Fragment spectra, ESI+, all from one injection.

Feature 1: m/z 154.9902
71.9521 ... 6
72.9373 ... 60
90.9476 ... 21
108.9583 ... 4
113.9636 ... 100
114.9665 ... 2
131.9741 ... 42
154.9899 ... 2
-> Likely inorganic or metal-containing ion. Confidence 0.80. Retention time: 3.0 min.

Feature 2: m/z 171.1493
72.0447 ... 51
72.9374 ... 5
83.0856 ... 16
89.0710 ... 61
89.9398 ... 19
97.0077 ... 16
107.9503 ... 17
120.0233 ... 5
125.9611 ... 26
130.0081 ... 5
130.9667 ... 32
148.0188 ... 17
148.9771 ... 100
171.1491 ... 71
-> Tentative composition C9H19N2O+. Much of the strong signal is not assigned to this ion. Retention time: 2.9 min.

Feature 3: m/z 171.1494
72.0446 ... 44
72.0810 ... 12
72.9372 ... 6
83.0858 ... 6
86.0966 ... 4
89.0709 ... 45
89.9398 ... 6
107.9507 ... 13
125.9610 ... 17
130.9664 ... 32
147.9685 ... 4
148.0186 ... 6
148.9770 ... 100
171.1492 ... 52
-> Tentative composition C9H19N2O+. Retention time: 2.5 min.

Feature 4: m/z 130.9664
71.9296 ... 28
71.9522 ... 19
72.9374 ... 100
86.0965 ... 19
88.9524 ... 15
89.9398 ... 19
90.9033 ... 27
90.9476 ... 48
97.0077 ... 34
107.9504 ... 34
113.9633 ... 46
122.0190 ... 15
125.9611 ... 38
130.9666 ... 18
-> Likely inorganic or metal-containing ion. Confidence 0.80. Retention time: 3.3 min.

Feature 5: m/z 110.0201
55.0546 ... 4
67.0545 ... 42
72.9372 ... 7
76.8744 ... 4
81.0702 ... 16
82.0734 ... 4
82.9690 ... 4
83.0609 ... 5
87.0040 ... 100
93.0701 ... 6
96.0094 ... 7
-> Probably not a sample metabolite as such: magnesium adduct ion, MgC2H4N3O+. This scan alone may not settle the call. Confidence 0.90. Retention time: 3.1 min.

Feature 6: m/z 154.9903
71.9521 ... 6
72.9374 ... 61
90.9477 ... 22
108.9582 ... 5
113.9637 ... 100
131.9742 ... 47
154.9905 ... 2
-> Likely inorganic or metal-containing ion. Confidence 0.80. Retention time: 3.2 min.

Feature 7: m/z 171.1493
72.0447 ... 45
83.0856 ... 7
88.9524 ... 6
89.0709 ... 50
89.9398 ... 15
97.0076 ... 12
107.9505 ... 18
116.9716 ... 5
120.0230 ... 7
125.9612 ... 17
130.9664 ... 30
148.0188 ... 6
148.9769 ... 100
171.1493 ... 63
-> Tentative composition C9H19N2O+. Much of the strong signal is not assigned to this ion. Retention time: 3.2 min.

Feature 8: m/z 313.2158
87.0742 ... 6
126.0913 ... 35
131.0861 ... 7 = C10H11+ (loss of C11H18O2)
133.1022 ... 8
145.1018 ... 7 = C11H13+ (loss of C10H16O2)
211.1488 ... 8 = C16H19+ (loss of C5H10O2)
251.1788 ... 10 = C19H23+ (loss of C2H6O2)
277.1960 ... 8 = C21H25+ (loss of 2 H2O)
295.2052 ... 43 = C21H27O+ (loss of H2O)
313.2150 ... 100 = C21H29O2+ precursor
-> [M+H]+ of C21H28O2; best candidate, uncertain: dydrogesterone, CC(=O)C1CCC2C3C=CC4=CC(=O)CCC4(C)C3CCC12C. Confidence 0.55. Retention time: 3.4 min.
Possible structures (probability): dydrogesterone, CC(=O)C1CCC2C3C=CC4=CC(=O)CCC4(C)C3CCC12C as [M+H]+ (55%) | 6beta-hydroxyprogesterone, CC(=O)C1CCC2C3CC(O)C4=CC(=O)CCC4(C)C3CCC12C as [M+H-H2O]+ (10%) | CC12CCC3C4CCC(=O)C=C4CCC3C1CCC21C=CCO1 as [M+H]+ (7%) | C=CC1=C2C=C(O)CCC2(C)C2CCC3(C)C(=O)CCC3C2C1 as [M+H]+ (3%) | none of these (25%)

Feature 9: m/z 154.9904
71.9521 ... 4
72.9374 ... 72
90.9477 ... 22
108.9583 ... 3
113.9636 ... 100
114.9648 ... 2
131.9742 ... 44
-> Likely inorganic or metal-containing ion. Confidence 0.80. Retention time: 2.5 min.

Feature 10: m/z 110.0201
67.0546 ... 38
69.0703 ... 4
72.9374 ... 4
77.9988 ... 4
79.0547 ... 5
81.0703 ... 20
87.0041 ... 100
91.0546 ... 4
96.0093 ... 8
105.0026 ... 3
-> Probably not a sample metabolite as such: magnesium adduct ion, MgC2H4N3O+. This scan alone may not settle the call. Confidence 0.90. Retention time: 2.9 min.

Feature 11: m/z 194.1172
58.0655 ... 18 = C3H8N+ (loss of C8H8O2)
71.9522 ... 3
107.0494 ... 2
111.9683 ... 1
130.9893 ... 2
133.1010 ... 1
135.0440 ... 66 = C8H7O2+ (loss of C3H9N)
136.0470 ... 2
194.1173 ... 100 = C11H16NO2+ precursor
-> C11H16NO2+; most likely C11H16NO2 as [M]+. No structure assigned. Confidence 0.79. Retention time: 2.5 min.
Possible structures for C11H16NO2 [M]+ (probability): (4-carboxyphenyl)methyl-trimethylazanium, C[N+](C)(C)Cc1ccc(C(=O)O)cc1 (48%) | (3-carboxyphenyl)methyl-trimethylazanium, C[N+](C)(C)Cc1cccc(C(=O)O)c1 (3%) | none of these (49%)

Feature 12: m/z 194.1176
58.0656 ... 16 = C3H8N+ (loss of C8H8O2)
71.9520 ... 7
82.0208 ... 1
107.0493 ... 3
111.9679 ... 1
112.9780 ... 2
130.9890 ... 3
135.0439 ... 67 = C8H7O2+ (loss of C3H9N)
136.0472 ... 2
194.1174 ... 100 = C11H16NO2+ precursor
-> [M]+ of C11H16NO2; best candidate, uncertain: (4-carboxyphenyl)methyl-trimethylazanium, C[N+](C)(C)Cc1ccc(C(=O)O)cc1. Confidence 0.57. Retention time: 3.1 min.
Possible structures for C11H16NO2 [M]+ (probability): (4-carboxyphenyl)methyl-trimethylazanium, C[N+](C)(C)Cc1ccc(C(=O)O)cc1 (57%) | (3-carboxyphenyl)methyl-trimethylazanium, C[N+](C)(C)Cc1cccc(C(=O)O)c1 (6%) | none of these (37%)

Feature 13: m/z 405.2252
154.8824 ... 1
203.8795 ... 1
232.9527 ... 1
387.2142 ... 10 = C21H32NaO5+ (loss of H2O)
388.2165 ... 1
405.2246 ... 100 = C21H34NaO6+ precursor
-> C21H34NaO6+; most likely C21H34O6 as [M+Na]+. No structure assigned. This scan alone may not settle the call. Confidence 0.91. Retention time: 2.9 min.
Possible structures for C21H34O6 [M+Na]+ (probability): Sarcostin, CC(O)C1(O)CCC2(O)C3(O)CC=C4CC(O)CCC4(C)C3CC(O)C12C (14%) | CC(O)C1(O)CCC2(O)C3CC=C4CC(O)CCC4(C)C3C(O)C2(O)C1C (3%) | none of these (83%)

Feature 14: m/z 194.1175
58.0656 ... 17 = C3H8N+ (loss of C8H8O2)
71.9519 ... 6
107.0492 ... 3 = C7H7O+ (loss of C4H9NO)
111.9684 ... 3
129.9785 ... 1
130.9894 ... 4
135.0439 ... 56 = C8H7O2+ (loss of C3H9N)
136.0470 ... 5
194.1173 ... 100 = C11H16NO2+ precursor
-> [M]+ of C11H16NO2; best candidate, uncertain: (4-carboxyphenyl)methyl-trimethylazanium, C[N+](C)(C)Cc1ccc(C(=O)O)cc1. Confidence 0.57. Retention time: 2.9 min.
Possible structures for C11H16NO2 [M]+ (probability): (4-carboxyphenyl)methyl-trimethylazanium, C[N+](C)(C)Cc1ccc(C(=O)O)cc1 (57%) | (3-carboxyphenyl)methyl-trimethylazanium, C[N+](C)(C)Cc1cccc(C(=O)O)c1 (6%) | none of these (37%)

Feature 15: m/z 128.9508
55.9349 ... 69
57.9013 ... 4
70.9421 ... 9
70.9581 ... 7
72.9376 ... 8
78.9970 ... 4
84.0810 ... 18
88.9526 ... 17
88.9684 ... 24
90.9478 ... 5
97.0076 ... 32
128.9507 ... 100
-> Likely inorganic or metal-containing ion. Confidence 0.80. Retention time: 2.5 min.

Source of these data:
Species: Rattus
Mass spectrometer: Q Exactive
Preparation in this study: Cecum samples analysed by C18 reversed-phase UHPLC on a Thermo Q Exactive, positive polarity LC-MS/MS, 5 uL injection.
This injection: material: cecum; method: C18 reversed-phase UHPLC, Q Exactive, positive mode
Title: SEED - Rat Cecum
Keywords: SEED, CMI, rat, cecum
MassIVE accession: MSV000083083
